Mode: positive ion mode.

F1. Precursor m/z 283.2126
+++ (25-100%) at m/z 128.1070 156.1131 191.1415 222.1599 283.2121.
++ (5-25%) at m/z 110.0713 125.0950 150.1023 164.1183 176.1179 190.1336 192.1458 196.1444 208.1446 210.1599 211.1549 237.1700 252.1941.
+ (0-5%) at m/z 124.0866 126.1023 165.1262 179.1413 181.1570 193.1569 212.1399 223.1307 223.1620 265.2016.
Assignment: Fragments with one fitting formula: 164.1183 C9H14N3+, 156.1131 C7H14N3O+, 150.1023 C8H12N3+, 110.0713 C5H8N3+. Elutes at 53 s.

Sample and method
Sample origin: Euphorbiaceae
Acquired on: Q-Exactive Plus
Preparation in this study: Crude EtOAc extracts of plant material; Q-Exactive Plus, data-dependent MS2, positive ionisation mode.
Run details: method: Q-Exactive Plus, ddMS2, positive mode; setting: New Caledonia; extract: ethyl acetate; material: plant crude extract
Study: New Caledonian Euphorbiaceae part1
